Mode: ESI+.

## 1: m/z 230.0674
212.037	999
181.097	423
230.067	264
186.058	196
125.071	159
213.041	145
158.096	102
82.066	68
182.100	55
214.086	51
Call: Low-mass fragments fit 125.071 C6H9N2O+, 82.066 C5H8N+. Elutes at 5.0 min.

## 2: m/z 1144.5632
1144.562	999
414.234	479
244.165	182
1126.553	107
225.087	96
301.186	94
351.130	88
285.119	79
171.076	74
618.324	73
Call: Neutral losses: H2O to 1126.553. Low-mass fragments fit 171.076 C7H11N2O3+. Elutes at 5.0 min.

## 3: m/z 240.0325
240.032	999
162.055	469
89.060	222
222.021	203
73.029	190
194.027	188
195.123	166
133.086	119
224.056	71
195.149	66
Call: C10H10NO4S+; most likely C10H9NO4S as [M+H]+. No structure assigned. Estimated probability 0.71. Elutes at 5.0 min.
Fragment ions: m/z 73.029 C3H5O2+; m/z 162.055 C9H8NO2+; m/z 194.027 C9H8NO2S+; m/z 222.021 C10H8NO3S+; m/z 240.032 precursor

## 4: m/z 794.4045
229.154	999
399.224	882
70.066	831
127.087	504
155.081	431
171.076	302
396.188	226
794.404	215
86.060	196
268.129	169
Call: Low-mass fragments fit 171.076 C7H11N2O3+, 127.087 C6H11N2O+, 86.060 C4H8NO+, 70.066 C4H8N+. Elutes at 5.0 min.

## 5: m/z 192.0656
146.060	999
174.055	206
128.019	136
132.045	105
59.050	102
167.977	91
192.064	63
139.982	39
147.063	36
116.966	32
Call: [M+H]+ of C10H9NO3, probably (2-oxo-2,3-dihydro-1H-indol-3-yl)acetic acid, O=C(O)CC1C(O)=Nc2ccccc21. Estimated probability 0.75. Elutes at 5.0 min.
Structure candidates for C10H9NO3 [M+H]+, most likely first: (2-oxo-2,3-dihydro-1H-indol-3-yl)acetic acid, O=C(O)CC1C(O)=Nc2ccccc21, p=75%; 4-hydroxy-1,2-dihydroquinoline-2-carboxylic acid, O=C(O)C1C=C(O)c2ccccc2N1, p=3%; not listed, p=22%
Fragment ions: m/z 132.045 C8H6NO+ (piece *C1C(O)=Nc2ccccc21); m/z 146.060 C9H8NO+; m/z 174.055 C10H8NO2+; m/z 192.064 precursor

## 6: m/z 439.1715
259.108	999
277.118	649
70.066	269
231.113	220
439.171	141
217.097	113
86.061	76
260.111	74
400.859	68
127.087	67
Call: Best ion formula, uncertain: C20H27N2O9+. Estimated probability 0.84. Elutes at 5.0 min.
Fragment ions: m/z 70.066 C4H8N+; m/z 86.061 C4H8NO+; m/z 127.087 C6H11N2O+; m/z 217.097 C12H13N2O2+; m/z 231.113 C13H15N2O2+; m/z 259.108 C14H15N2O3+; m/z 277.118 C14H17N2O4+; m/z 439.171 precursor

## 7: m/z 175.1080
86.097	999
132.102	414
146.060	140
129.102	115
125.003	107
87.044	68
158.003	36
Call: Tentatively 2-(carbamoylamino)-3-methylpentanoic acid, CCC(C)C(NC(N)=O)C(=O)O or a related isomer (C7H14N2O3, [M+H]+). Estimated probability 0.50. Elutes at 5.1 min.
Structure candidates for C7H14N2O3 [M+H]+, most likely first: 2-(carbamoylamino)-3-methylpentanoic acid, CCC(C)C(NC(N)=O)C(=O)O, p=40%; CC(C)CC(NC(N)=O)C(=O)O, p=4%; not listed, p=56%
Fragment ions: m/z 86.097 C5H12N+; m/z 87.044 C4H7O2+; m/z 129.102 C6H13N2O+; m/z 132.102 C6H14NO2+

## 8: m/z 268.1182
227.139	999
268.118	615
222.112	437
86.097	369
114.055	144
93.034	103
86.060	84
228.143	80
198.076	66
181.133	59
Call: Neutral losses: CH2O2 to 222.112. Low-mass fragments fit 114.055 C5H8NO2+, 93.034 C6H5O+, 86.097 C5H12N+, 86.060 C4H8NO+. Elutes at 5.1 min.

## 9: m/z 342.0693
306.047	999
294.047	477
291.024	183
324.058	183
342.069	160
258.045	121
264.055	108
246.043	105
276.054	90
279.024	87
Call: Neutral losses: H2O to 324.058, 2 H2O to 306.047. Elutes at 5.1 min.

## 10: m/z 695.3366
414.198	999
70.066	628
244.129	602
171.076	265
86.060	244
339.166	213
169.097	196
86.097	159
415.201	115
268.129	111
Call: C30H47N8O11+; most likely C30H46N8O11 as [M+H]+. No structure assigned. Class: Polypeptides. Estimated probability 0.85. Elutes at 5.1 min.
Fragment ions: m/z 70.066 C4H8N+; m/z 86.060 C4H8NO+; m/z 86.097 C5H12N+; m/z 169.097 C8H13N2O2+; m/z 171.076 C7H11N2O3+; m/z 244.129 C10H18N3O4+; m/z 268.129 C12H18N3O4+

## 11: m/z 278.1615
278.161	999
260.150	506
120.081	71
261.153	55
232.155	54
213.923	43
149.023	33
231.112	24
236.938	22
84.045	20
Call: Neutral losses: H2O to 260.150, CH2O2 to 232.155. Low-mass fragments fit 120.081 C8H10N+. Elutes at 5.1 min.

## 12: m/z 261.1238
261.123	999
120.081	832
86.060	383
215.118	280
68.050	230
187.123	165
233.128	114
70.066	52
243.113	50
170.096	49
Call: [M+H]+ of C14H16N2O3; probably cyclo(-L-Phe-D-6-Hyp), O=C1C(Cc2ccccc2)N=C(O)C2(O)CCCN12 or a near isomer. Estimated probability 0.74. Elutes at 5.2 min.
Structure candidates for C14H16N2O3 [M+H]+, most likely first: cyclo(Phe-4-Hyp), O=C1C(Cc2ccccc2)N=C(O)C2CC(O)CN12, p=30%; cyclo(-L-Phe-D-6-Hyp), O=C1C(Cc2ccccc2)N=C(O)C2(O)CCCN12, p=22%; O=C1NC(Cc2ccccc2)C(=O)N2CCC(O)C12, p=8%; 3S-hydroxylcyclo(S-Pro-S-Phe), O=C1NC(Cc2ccccc2)C(=O)N2C(O)CCC12, p=6%; not listed, p=34%
Fragment ions: m/z 68.050 C4H6N+; m/z 70.066 C4H8N+; m/z 86.060 C4H8NO+; m/z 120.081 C8H10N+; m/z 170.096 C12H12N+; m/z 187.123 C12H15N2+; m/z 215.118 C13H15N2O+; m/z 233.128 C13H17N2O2+; m/z 243.113 C14H15N2O2+; m/z 261.123 precursor

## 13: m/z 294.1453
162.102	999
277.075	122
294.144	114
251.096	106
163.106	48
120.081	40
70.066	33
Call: Best ion formula, uncertain: C14H20N3O4+. Estimated probability 0.52. Elutes at 5.2 min.
Structure candidates for C14H19N3O4 [M+H]+, most likely first: CCc1cn(C2OC(CO)C(O)C2O)c2nccc(N)c12, p=13%; not listed, p=87%
Fragment ions: m/z 120.081 C8H10N+; m/z 162.102 C9H12N3+; m/z 294.144 precursor

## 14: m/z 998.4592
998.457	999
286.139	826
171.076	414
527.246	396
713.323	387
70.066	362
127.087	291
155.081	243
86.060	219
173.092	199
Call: Low-mass fragments fit 173.092 C7H13N2O3+, 171.076 C7H11N2O3+, 127.087 C6H11N2O+, 86.060 C4H8NO+, 70.066 C4H8N+. Elutes at 5.2 min.

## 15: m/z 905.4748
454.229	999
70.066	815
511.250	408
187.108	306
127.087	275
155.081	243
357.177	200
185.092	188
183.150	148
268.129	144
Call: Low-mass fragments fit 70.066 C4H8N+. Elutes at 5.2 min.

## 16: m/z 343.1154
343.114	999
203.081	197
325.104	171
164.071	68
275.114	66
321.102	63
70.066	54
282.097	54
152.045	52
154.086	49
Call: Neutral losses: H2O to 325.104. Tentative formulas, best first: C15H15N6O4+ (78% of fragment height); C14H19N2O8+ (69% of fragment height). If right, neutral C15H14N6O4, [M+H]+. Under C15H15N6O4+: fragments: 325.104 C15H13N6O3+, 282.097 C14H12N5O2+, 275.114 C13H15N4O3+, 203.081 C11H11N2O2+, 164.071 C9H10NO2+, 152.045 C6H6N3O2+, 70.066 C4H8N+. Elutes at 5.2 min.

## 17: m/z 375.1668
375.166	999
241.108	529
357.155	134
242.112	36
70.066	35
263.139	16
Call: C18H23N4O5+; most likely C18H22N4O5 as [M+H]+. No structure assigned. Estimated probability 0.73. Elutes at 5.2 min.
Structure candidates for C18H22N4O5 [M+H]+, most likely first: C=c1nc2c(c(=O)[nH]1)=Nc1cc(C)c(C)cc1N2CC(O)C(O)C(O)CO, p=12%; not listed, p=88%
Fragment ions: m/z 70.066 C4H8N+; m/z 357.155 C18H21N4O4+; m/z 375.166 precursor

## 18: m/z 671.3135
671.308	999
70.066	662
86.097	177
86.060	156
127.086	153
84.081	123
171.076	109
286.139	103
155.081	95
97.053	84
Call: Low-mass fragments fit 171.076 C7H11N2O3+, 86.097 C5H12N+, 86.060 C4H8NO+, 84.081 C5H10N+, 70.066 C4H8N+. Elutes at 5.2 min.

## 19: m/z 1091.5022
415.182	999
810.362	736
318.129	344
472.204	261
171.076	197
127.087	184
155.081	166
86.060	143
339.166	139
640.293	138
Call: Low-mass fragments fit 171.076 C7H11N2O3+, 127.087 C6H11N2O+, 86.060 C4H8NO+. Elutes at 5.2 min.

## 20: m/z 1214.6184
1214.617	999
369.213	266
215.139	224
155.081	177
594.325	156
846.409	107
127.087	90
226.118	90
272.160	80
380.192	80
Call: No annotation. Elutes at 5.2 min.

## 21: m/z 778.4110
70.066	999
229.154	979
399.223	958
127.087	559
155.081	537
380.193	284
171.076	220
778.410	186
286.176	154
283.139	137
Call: Low-mass fragments fit 171.076 C7H11N2O3+, 127.087 C6H11N2O+, 70.066 C4H8N+. Elutes at 5.2 min.

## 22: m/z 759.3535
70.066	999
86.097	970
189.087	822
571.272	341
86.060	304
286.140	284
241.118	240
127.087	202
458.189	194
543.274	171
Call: Low-mass fragments fit 127.087 C6H11N2O+, 86.097 C5H12N+, 86.060 C4H8NO+, 70.066 C4H8N+. Elutes at 5.3 min.

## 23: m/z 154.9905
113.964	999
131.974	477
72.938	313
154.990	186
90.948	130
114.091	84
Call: Reads as inorganic or metal-containing ion. Estimated probability 0.80. Elutes at 5.3 min.

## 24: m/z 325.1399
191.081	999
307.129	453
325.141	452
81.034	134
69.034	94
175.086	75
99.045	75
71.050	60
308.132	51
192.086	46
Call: [M+H]+ of C15H20N2O6, probably Quinoxalinedione + 2Methyl +, Cc1cc2[nH]c(=O)c(=O)n(CC(O)C(O)C(O)CO)c2cc1C. Estimated probability 0.84. Elutes at 5.3 min.
Structure candidates for C15H20N2O6 [M+H]+, most likely first: Quinoxalinedione + 2Methyl +, Cc1cc2[nH]c(=O)c(=O)n(CC(O)C(O)C(O)CO)c2cc1C, p=84%; not listed, p=16%
Fragment ions: m/z 69.034 C4H5O+; m/z 71.050 C4H7O+; m/z 81.034 C5H5O+; m/z 99.045 C5H7O2+; m/z 175.086 C10H11N2O+; m/z 191.081 C10H11N2O2+ (piece *n1c(=O)c(=O)[nH]c2cc(C)c(C)cc21); m/z 307.129 C15H19N2O5+; m/z 325.141 precursor

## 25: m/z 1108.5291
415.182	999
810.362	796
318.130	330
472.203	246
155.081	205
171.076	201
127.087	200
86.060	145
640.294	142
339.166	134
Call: Low-mass fragments fit 171.076 C7H11N2O3+, 127.087 C6H11N2O+, 86.060 C4H8NO+. Elutes at 5.3 min.

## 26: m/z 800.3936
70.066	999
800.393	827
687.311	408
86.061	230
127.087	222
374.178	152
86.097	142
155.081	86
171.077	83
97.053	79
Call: Low-mass fragments fit 127.087 C6H11N2O+, 86.097 C5H12N+, 86.061 C4H8NO+, 70.066 C4H8N+. Elutes at 5.3 min.

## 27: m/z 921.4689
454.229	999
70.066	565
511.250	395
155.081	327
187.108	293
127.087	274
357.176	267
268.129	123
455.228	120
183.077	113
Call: Low-mass fragments fit 127.087 C6H11N2O+, 70.066 C4H8N+. Elutes at 5.3 min.

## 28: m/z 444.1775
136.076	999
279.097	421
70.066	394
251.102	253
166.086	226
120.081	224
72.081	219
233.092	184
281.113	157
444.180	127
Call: [M+H]+ of C22H25N3O7; probably Tyr-Asp-Phe, NC(Cc1ccc(O)cc1)C(=O)NC(CC(=O)O)C(=O)NC(Cc1ccccc1)C(=O)O or a near isomer. Estimated probability 0.74. Elutes at 5.3 min.
Structure candidates for C22H25N3O7 [M+H]+, most likely first: Tyr-Asp-Phe, NC(Cc1ccc(O)cc1)C(=O)NC(CC(=O)O)C(=O)NC(Cc1ccccc1)C(=O)O, p=74%; not listed, p=26%
Fragment ions: m/z 70.066 C4H8N+; m/z 72.081 C4H10N+; m/z 120.081 C8H10N+; m/z 136.076 C8H10NO+; m/z 166.086 C9H12NO2+; m/z 233.092 C12H13N2O3+; m/z 251.102 C12H15N2O4+; m/z 279.097 C13H15N2O5+; m/z 281.113 C13H17N2O5+; m/z 444.180 precursor

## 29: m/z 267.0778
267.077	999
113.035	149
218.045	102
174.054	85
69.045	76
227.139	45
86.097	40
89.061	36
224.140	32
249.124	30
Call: Low-mass fragments fit 86.097 C5H12N+, 69.045 C3H5N2+. Elutes at 5.3 min.

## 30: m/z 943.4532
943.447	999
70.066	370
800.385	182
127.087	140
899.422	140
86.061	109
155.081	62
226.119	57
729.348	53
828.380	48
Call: Low-mass fragments fit 127.087 C6H11N2O+, 86.061 C4H8NO+, 70.066 C4H8N+. Elutes at 5.3 min.

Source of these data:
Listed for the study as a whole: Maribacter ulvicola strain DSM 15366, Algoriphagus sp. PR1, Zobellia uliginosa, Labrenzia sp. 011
Sample metadata: extract: SPE with methanol steps (20, 50, 100%); medium: marine broth
Data set: SPE extracts of four marine bacteria cultured in marine broth
Keywords: Marine bacteria
